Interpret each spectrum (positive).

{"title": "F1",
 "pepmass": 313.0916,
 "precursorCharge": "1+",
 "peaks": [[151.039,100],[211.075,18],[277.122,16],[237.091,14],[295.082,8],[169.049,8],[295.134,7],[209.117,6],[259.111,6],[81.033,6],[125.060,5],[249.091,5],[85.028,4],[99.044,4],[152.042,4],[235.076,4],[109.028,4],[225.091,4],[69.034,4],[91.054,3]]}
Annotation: Ion formula probably C14H17O8+. Retention 3.1 min.
Peaks: m/z 81.033 C5H5O+ | m/z 85.028 C4H5O2+ | m/z 99.044 C5H7O2+ | m/z 125.060 C7H9O2+ | m/z 151.039 C8H7O3+ | m/z 169.049 C8H9O4+

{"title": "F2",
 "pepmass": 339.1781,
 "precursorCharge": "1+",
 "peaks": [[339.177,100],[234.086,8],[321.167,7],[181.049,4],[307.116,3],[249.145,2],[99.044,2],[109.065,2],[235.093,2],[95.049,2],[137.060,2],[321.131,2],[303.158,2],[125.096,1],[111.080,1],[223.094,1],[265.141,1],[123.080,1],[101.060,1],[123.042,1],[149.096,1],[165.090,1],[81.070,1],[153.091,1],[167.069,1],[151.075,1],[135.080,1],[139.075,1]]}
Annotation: Ion formula probably C16H28NaO6+. A better scan would help confirm this. Retention 3.1 min.
Peaks: m/z 81.070 C6H9+ | m/z 95.049 C6H7O+ | m/z 99.044 C5H7O2+ | m/z 101.060 C5H9O2+ | m/z 109.065 C7H9O+ | m/z 111.080 C7H11O+ | m/z 123.042 C5H8NaO2+ | m/z 123.080 C8H11O+ | m/z 135.080 C9H11O+ | m/z 137.060 C8H9O2+ | m/z 139.075 C8H11O2+ | m/z 149.096 C10H13O+ | m/z 151.075 C9H11O2+ | m/z 153.091 C9H13O2+ | m/z 165.090 C10H13O2+ | m/z 167.069 C9H11O3+ | m/z 181.049 C9H9O4+ | m/z 223.094 C10H16NaO4+ | m/z 235.093 C11H16NaO4+ | m/z 249.145 C13H22NaO3+ (loss of C3H6O3) | m/z 265.141 C13H22NaO4+ (loss of C3H6O2) | m/z 321.167 C16H26NaO5+ (loss of H2O) | m/z 339.177 C16H28NaO6+ (precursor)

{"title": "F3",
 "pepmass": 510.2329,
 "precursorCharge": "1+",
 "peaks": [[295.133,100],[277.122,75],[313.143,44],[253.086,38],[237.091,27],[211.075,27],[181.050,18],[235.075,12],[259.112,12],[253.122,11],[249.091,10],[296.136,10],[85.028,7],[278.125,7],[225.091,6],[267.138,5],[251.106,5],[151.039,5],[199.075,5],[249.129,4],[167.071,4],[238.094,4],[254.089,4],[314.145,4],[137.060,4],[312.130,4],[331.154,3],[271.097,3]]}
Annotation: Likely formula C25H32O10 ([M+NH4]+, ion C25H36NO10+). Retention 3.1 min.
Peaks: m/z 85.028 C4H5O2+ | m/z 151.039 C8H7O3+ | m/z 167.071 C9H11O3+ | m/z 181.050 C9H9O4+ | m/z 199.075 C13H11O2+ | m/z 211.075 C14H11O2+ | m/z 225.091 C15H13O2+ | m/z 235.075 C16H11O2+ | m/z 237.091 C16H13O2+ | m/z 249.091 C17H13O2+ | m/z 251.106 C17H15O2+ | m/z 253.086 C16H13O3+ | m/z 253.122 C17H17O2+ | m/z 259.112 C19H15O+ | m/z 267.138 C18H19O2+ | m/z 277.122 C19H17O2+ | m/z 313.143 C19H21O4+

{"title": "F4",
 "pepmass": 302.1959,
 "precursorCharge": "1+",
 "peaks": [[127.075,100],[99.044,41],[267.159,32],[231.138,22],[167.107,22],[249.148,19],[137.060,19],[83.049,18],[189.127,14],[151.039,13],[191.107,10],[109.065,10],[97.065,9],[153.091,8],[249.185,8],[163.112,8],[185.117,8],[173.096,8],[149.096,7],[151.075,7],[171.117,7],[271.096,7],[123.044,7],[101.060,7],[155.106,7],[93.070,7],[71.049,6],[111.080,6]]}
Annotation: Likely formula C15H24O5 ([M+NH4]+, ion C15H28NO5+). Retention 3.1 min.
Peaks: m/z 71.049 C4H7O+ | m/z 83.049 C5H7O+ | m/z 93.070 C7H9+ | m/z 97.065 C6H9O+ | m/z 99.044 C5H7O2+ | m/z 101.060 C5H9O2+ | m/z 109.065 C7H9O+ | m/z 111.080 C7H11O+ | m/z 123.044 C7H7O2+ | m/z 127.075 C7H11O2+ | m/z 137.060 C8H9O2+ | m/z 149.096 C10H13O+ | m/z 151.039 C8H7O3+ | m/z 151.075 C9H11O2+ | m/z 153.091 C9H13O2+ | m/z 155.106 C9H15O2+ | m/z 163.112 C11H15O+ | m/z 167.107 C10H15O2+ | m/z 171.117 C13H15+ | m/z 173.096 C12H13O+ | m/z 185.117 C10H17O3+ | m/z 189.127 C13H17O+ | m/z 191.107 C12H15O2+ | m/z 231.138 C15H19O2+ (loss of H9NO3) | m/z 249.148 C15H21O3+ (loss of 2 H2O + NH3) | m/z 267.159 C15H23O4+ (loss of H2O + NH3)

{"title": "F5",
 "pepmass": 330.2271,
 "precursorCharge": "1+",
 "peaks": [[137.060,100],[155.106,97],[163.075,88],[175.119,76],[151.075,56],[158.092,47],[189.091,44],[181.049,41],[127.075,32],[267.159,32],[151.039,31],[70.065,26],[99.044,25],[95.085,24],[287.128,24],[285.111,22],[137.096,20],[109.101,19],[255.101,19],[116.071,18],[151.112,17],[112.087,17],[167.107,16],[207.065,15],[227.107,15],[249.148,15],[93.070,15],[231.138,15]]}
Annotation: Ion formula probably C17H32NO5+. Retention 3.1 min.
Peaks: m/z 93.070 C7H9+ | m/z 95.085 C7H11+ | m/z 99.044 C5H7O2+ | m/z 109.101 C8H13+ | m/z 127.075 C7H11O2+ | m/z 137.060 C8H9O2+ | m/z 137.096 C9H13O+ | m/z 151.039 C8H7O3+ | m/z 151.075 C9H11O2+ | m/z 151.112 C10H15O+ | m/z 155.106 C9H15O2+ | m/z 163.075 C10H11O2+ | m/z 167.107 C10H15O2+ | m/z 181.049 C9H9O4+ | m/z 231.138 C15H19O2+ (loss of C2H13NO3) | m/z 249.148 C15H21O3+ (loss of C2H11NO2) | m/z 267.159 C15H23O4+ (loss of C2H9NO)

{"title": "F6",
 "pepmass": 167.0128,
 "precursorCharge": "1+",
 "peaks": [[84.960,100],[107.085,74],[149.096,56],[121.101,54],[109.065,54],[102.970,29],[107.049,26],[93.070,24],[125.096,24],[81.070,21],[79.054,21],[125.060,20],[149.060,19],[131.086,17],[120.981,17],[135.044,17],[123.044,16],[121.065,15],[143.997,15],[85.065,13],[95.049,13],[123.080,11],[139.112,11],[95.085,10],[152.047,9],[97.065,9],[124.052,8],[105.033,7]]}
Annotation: Reads as inorganic or metal-containing ion. A better scan would help confirm this. Retention 3.2 min.

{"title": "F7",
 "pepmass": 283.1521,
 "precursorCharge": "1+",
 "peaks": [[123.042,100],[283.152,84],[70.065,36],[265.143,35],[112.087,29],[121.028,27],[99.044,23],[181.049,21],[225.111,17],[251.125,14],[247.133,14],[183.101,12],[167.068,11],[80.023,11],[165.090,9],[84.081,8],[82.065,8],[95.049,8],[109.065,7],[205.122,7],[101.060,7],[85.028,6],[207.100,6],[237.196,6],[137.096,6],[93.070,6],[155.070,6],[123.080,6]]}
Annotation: Losses from the precursor: H2O to 265.143, CH4O to 251.125. Small ions: 155.070 C8H11O3+, 137.096 C9H13O+, 123.080 C8H11O+, 112.087 C5H10N3+, 109.065 C7H9O+, 101.060 C5H9O2+, 99.044 C5H7O2+, 95.049 C6H7O+, 93.070 C7H9+, 85.028 C4H5O2+, 84.081 C5H10N+, 82.065 C5H8N+, 70.065 C4H8N+. Often a marker: 70.065 (proline immonium); isomers are possible. Retention 3.2 min.

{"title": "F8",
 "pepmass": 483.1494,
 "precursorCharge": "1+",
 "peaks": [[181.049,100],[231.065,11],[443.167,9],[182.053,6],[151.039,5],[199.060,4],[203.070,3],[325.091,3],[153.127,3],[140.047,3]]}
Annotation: [M+H]+ of C22H26O12; a weak lead is COc1cc(OC2OC(COC(=O)c3cc(OC)c(O)c(OC)c3)C(O)C(O)C2O)ccc1O or something close to it. Class: Tannins. Retention 3.2 min.
Peaks: m/z 151.039 C8H7O3+ | m/z 181.049 C9H9O4+ | m/z 199.060 C9H11O5+ | m/z 231.065 C13H11O4+
Candidates for C22H26O12 [M+H]+, with the chance of each: COc1cc(OC2OC(COC(=O)c3cc(OC)c(O)c(OC)c3)C(O)C(O)C2O)ccc1O 16% | 4-Hydroxy-2-methoxyphenol 1-O-(6-O-syringoyl)glucoside, COc1cc(O)ccc1OC1OC(COC(=O)c2cc(OC)c(O)c(OC)c2)C(O)C(O)C1O 4% | something else 80%

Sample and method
Source given for the study: built environment
Mass spectrometer: Q Exactive
Preparation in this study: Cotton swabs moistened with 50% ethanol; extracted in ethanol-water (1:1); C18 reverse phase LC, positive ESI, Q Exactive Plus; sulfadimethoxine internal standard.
Surface location: elevator_callButton
Extract: 50% ethanol
Material: plastic surface swab
Setting: office building
Method: C18 positive ESI Q Exactive Plus
Dataset: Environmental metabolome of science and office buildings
